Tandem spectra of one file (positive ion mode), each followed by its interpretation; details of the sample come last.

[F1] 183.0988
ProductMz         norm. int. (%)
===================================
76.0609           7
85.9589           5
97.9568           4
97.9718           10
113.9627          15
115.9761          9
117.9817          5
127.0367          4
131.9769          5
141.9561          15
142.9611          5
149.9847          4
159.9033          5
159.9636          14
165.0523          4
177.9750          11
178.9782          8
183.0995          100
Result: Reads as inorganic or metal-containing ion. RT = 55 s

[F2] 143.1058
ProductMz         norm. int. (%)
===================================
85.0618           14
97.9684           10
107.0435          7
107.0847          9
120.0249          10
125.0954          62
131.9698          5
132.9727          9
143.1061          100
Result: Composition C8H15O2+; not identified further. This scan alone may not settle the call. RT = 57 s.
Fragment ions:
  143.1061 C8H15O2+ precursor
  125.0954 C8H13O+ (loss of H2O)
  107.0847 C8H11+ (loss of 2 H2O)

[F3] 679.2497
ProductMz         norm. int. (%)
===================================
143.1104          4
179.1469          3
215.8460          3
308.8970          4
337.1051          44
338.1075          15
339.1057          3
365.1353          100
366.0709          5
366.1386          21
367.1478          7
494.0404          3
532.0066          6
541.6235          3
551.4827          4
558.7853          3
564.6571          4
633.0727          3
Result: Ranked ion formulas (unconfirmed): C35H39N2O12+ (score 0.10, explains 60%). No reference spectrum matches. RT = 75 s

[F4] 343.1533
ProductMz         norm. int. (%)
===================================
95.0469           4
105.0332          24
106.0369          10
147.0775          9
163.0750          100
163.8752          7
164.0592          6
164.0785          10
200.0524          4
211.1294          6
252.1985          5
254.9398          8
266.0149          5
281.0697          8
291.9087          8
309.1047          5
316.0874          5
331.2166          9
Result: Likely Di(propylene glycol) dibenzoate, CC(COCC(C)OC(=O)c1ccccc1)OC(=O)c1ccccc1 (C20H22O5, [M+H]+). This scan alone may not settle the call. RT = 82 s.
Chance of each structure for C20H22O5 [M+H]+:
  Di(propylene glycol) dibenzoate, CC(COCC(C)OC(=O)c1ccccc1)OC(=O)c1ccccc1: 73%
  2-(2-benzoyloxypropoxy)propyl benzoate, CC(COC(=O)c1ccccc1)OCC(C)OC(=O)c1ccccc1: 5%
  something else: 22%
Fragment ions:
  163.0750 C10H11O2+
  105.0332 C7H5O+ benzoyl

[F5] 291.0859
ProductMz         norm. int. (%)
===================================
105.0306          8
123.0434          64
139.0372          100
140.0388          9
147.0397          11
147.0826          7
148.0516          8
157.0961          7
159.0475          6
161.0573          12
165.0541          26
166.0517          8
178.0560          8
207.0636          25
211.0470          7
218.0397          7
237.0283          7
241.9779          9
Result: Composition C15H15O6+; not identified further. This scan alone may not settle the call. RT = 94 s

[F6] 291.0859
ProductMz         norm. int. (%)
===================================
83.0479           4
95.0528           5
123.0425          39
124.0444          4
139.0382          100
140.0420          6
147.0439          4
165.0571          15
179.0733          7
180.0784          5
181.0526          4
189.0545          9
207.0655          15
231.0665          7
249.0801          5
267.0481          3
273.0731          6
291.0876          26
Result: Composition C15H15O6+; not identified further. This scan alone may not settle the call. RT = 95 s.
Chance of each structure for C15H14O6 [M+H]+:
  epicatechin, Oc1cc(O)c2c(c1)OC(c1ccc(O)c(O)c1)C(O)C2: 32%
  2-(2,3-dihydroxyphenyl)-3,4-dihydro-2H-chromene-3,5,7-triol, Oc1cc(O)c2c(c1)OC(c1cccc(O)c1O)C(O)C2: 4%
  something else: 64%
Fragment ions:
  291.0876 C15H15O6+ precursor
  207.0655 C11H11O4+ (loss of C4H4O2)
  189.0545 C11H9O3+
  147.0439 C9H7O2+
  139.0382 C7H7O3+

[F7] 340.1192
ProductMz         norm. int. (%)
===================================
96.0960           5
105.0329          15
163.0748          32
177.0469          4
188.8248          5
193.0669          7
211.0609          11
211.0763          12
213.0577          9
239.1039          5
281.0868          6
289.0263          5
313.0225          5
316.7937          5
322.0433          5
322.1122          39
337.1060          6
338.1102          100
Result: Tentative composition C19H18NO5+. This scan alone may not settle the call. RT = 106 s

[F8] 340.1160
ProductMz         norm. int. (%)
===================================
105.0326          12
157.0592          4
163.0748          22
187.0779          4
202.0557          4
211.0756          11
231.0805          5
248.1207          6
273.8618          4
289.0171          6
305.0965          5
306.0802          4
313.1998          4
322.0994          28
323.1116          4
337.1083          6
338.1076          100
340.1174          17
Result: Tentative composition C19H18NO5+. This scan alone may not settle the call. Some main peaks are unassigned, so the spectrum may be mixed. RT = 107 s

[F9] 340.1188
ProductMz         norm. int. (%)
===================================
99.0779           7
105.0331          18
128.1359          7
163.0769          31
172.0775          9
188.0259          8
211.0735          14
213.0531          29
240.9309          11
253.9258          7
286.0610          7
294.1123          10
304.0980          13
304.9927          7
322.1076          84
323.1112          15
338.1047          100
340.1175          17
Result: Tentative composition C19H18NO5+. This scan alone may not settle the call. RT = 107 s

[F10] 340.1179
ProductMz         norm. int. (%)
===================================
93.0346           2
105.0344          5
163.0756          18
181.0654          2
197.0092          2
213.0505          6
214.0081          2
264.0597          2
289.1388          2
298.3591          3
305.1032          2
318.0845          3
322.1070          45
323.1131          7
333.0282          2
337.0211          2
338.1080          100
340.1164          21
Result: Tentative composition C19H18NO5+. This scan alone may not settle the call. RT = 110 s

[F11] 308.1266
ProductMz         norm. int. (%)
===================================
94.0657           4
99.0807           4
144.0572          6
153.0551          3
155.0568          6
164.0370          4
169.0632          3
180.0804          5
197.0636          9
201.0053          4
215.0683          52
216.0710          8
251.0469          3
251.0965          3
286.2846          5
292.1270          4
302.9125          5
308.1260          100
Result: Tentative composition C19H18NO3+. This scan alone may not settle the call. RT = 113 s

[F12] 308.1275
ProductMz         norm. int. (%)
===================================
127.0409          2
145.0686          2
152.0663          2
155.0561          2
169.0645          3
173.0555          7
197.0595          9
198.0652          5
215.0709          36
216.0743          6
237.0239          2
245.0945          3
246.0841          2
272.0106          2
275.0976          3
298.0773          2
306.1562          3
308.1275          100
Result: Tentative composition C19H18NO3+. RT = 114 s.
Fragment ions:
  308.1275 C19H18NO3+ precursor
  245.0945 C18H13O+ (loss of CH5NO2)
  215.0709 C13H11O3+ (loss of C6H7N)
  197.0595 C13H9O2+
  169.0645 C12H9O+

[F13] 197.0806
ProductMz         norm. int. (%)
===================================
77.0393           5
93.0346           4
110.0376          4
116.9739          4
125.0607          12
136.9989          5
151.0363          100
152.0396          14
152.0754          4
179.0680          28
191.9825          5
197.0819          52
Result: Composition C10H13O4+; not identified further. This scan alone may not settle the call. Some main peaks are unassigned, so the spectrum may be mixed. RT = 118 s

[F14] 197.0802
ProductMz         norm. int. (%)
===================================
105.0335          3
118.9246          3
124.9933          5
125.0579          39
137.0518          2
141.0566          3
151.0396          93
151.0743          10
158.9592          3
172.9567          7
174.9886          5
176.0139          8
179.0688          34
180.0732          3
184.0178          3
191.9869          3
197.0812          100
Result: C10H13O4+; most likely C10H12O4 as [M+H]+. No structure assigned. This scan alone may not settle the call. RT = 119 s.
Chance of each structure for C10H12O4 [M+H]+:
  beta-Hydroxypropiovanillone, COc1cc(C(=O)CCO)ccc1O: 31%
  Ethyl vanillate, CCOC(=O)c1ccc(O)c(OC)c1: 7%
  2,4'-dihydroxy-3'-methoxypropiophenone, COc1cc(C(=O)C(C)O)ccc1O: 3%
  something else: 59%
Fragment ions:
  197.0812 C10H13O4+ precursor
  151.0743 C9H11O2+ (loss of CH2O2)
  151.0396 C8H7O3+ (loss of C2H6O)

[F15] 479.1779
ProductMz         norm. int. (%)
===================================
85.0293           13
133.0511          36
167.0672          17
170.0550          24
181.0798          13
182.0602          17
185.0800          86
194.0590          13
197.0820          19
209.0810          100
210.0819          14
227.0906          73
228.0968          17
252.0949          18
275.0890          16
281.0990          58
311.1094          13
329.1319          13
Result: Composition C20H31O13+; not identified further. This scan alone may not settle the call. RT = 122 s

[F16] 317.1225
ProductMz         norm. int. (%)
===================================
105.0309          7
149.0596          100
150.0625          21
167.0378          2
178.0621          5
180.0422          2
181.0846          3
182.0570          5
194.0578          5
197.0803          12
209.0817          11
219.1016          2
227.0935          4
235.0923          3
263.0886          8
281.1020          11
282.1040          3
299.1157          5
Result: Tentative composition C14H21O8+. Possibly formed in the source. RT = 124 s.
Fragment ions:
  281.1020 C14H17O6+ (loss of 2 H2O)
  209.0817 C11H13O4+
  197.0803 C10H13O4+
  149.0596 C9H9O2+

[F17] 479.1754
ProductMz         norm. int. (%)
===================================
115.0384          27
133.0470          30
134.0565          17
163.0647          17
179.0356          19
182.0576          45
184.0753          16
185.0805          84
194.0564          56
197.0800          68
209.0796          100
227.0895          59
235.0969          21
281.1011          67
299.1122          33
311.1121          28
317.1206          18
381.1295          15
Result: [M+H]+ of C20H30O13; probably Kelampayoside A, COc1cc(OC2OC(COC3OCC(O)(CO)C3O)C(O)C(O)C2O)cc(OC)c1OC or a near isomer. Class: Organooxygen compounds. RT = 124 s.
Chance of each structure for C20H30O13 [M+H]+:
  Kelampayoside A, COc1cc(OC2OC(COC3OCC(O)(CO)C3O)C(O)C(O)C2O)cc(OC)c1OC: 23%
  COc1cc(OC2OC(COC3OCC(O)C(O)C3O)C(O)C(O)C2O)cc(OC)c1OC: 3%
  something else: 74%
Fragment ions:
  311.1121 C15H19O7+
  299.1122 C14H19O7+
  281.1011 C14H17O6+
  235.0969 C13H15O4+
  209.0796 C11H13O4+
  197.0800 C10H13O4+
  194.0564 C10H10O4+•
  185.0805 C9H13O4+
  182.0576 C9H10O4+•
  115.0384 C5H7O3+

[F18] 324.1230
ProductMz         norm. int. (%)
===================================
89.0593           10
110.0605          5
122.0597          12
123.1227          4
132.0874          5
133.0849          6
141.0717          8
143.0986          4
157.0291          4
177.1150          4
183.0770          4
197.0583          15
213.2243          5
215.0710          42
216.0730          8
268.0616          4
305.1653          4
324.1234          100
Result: Tentative composition C19H18NO4+. RT = 127 s.
Fragment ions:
  324.1234 C19H18NO4+ precursor
  268.0616 C15H10NO4+ (loss of C4H8)
  215.0710 C13H11O3+
  197.0583 C13H9O2+
  122.0597 C7H8NO+
  110.0605 C6H8NO+

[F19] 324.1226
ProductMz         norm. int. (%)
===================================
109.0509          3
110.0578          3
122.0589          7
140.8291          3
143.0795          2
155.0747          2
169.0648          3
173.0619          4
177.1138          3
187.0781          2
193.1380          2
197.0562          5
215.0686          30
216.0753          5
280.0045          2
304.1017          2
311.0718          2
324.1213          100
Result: Tentative composition C19H18NO4+. This scan alone may not settle the call. RT = 128 s

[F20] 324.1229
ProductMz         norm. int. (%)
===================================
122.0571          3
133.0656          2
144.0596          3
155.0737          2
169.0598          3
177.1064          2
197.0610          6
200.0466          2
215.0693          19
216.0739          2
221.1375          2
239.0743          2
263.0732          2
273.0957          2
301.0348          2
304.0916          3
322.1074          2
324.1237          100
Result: Tentative composition C19H18NO4+. RT = 128 s.
Fragment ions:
  324.1237 C19H18NO4+ precursor
  215.0693 C13H11O3+
  200.0466 C12H8O3+•
  133.0656 C9H9O+

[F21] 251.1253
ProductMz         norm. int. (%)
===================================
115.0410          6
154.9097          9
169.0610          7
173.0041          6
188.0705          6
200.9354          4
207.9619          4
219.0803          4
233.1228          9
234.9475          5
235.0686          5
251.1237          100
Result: Tentative composition C12H20NaO4+. Another ion of the same compound would help confirm this. RT = 129 s

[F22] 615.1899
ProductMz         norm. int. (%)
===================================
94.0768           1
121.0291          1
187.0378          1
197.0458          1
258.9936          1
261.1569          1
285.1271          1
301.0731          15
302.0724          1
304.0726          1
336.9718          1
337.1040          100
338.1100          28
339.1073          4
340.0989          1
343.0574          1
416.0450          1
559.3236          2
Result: Formula: undetermined. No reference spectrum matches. RT = 132 s

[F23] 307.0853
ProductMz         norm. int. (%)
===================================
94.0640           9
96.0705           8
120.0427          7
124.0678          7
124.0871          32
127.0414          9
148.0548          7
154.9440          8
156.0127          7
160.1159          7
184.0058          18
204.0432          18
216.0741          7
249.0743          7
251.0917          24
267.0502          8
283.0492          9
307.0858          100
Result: Tentative composition C13H15N4O3S+. RT = 132 s

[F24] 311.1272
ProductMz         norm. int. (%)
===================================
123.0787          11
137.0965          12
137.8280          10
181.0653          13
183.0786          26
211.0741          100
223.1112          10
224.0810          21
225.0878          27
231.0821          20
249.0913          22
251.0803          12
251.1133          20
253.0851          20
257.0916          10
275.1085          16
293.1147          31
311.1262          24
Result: Tentative composition C19H19O4+. RT = 138 s

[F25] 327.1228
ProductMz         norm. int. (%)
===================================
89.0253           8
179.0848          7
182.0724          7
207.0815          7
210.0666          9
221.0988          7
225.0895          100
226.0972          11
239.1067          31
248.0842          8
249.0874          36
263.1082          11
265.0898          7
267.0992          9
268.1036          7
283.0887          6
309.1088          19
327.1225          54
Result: Tentative composition C19H19O5+. This scan alone may not settle the call. RT = 140 s.
Fragment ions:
  327.1225 C19H19O5+ precursor
  239.1067 C16H15O2+ (loss of C3H4O3)
  226.0972 C15H14O2+•
  225.0895 C15H13O2+
  179.0848 C14H11+

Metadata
Organism or sample type: Homo sapiens
Acquired on: maXis
Study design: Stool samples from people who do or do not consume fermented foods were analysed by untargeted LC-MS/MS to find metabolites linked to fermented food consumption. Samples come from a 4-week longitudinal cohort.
Sample metadata: material: feces
Data set: Danone fermentation study
